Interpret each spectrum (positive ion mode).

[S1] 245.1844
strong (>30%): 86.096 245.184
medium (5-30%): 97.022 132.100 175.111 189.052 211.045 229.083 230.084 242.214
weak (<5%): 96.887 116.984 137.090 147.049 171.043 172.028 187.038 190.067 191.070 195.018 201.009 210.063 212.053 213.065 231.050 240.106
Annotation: Ion C12H25N2O3+, likely [M+H]+ of C12H24N2O3; structure open. Class: Carboxylic acids and derivatives. It comes off at 106 s.
Fragment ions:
  245.184 precursor
  137.090 C4H13N2O3+
  132.100 C6H14NO2+
  86.096 C5H12N+
Ranked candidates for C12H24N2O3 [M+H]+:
  Leucylleucine, CC(C)CC(N)C(=O)NC(CC(C)C)C(=O)O: 0.10
  H-Leu-Ile-OH, CCC(C)C(NC(=O)C(N)CC(C)C)C(=O)O: 0.06
  not listed: 0.84

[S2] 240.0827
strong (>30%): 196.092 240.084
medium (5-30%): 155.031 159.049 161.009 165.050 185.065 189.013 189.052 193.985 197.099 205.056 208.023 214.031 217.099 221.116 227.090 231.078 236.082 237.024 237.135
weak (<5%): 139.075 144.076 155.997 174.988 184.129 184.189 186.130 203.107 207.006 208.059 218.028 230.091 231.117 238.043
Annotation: Best ion formula, uncertain: C9H15NNaO5+. Another ion of the same compound would help confirm this. It comes off at 106 s.

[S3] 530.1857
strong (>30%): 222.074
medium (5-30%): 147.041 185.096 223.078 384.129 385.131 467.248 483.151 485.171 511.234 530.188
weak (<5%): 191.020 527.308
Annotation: Ion C23H32NO13+, likely [M+H]+ of C23H31NO13; structure open. This scan alone may not settle the call. It comes off at 108 s.
Fragment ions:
  530.188 precursor
  384.129 C17H22NO9+
  222.074 C11H12NO4+
  185.096 C13H13O+

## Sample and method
Species: Citrus sinensis
Mass spectrometer: maXis 4G
Preparation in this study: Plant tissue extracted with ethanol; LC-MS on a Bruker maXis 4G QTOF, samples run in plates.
Health: Sick
Genotype: rootstock: Sour Orange
Strain: Parson Brown
Hlb disease rating: 3
Material: Roots
Study: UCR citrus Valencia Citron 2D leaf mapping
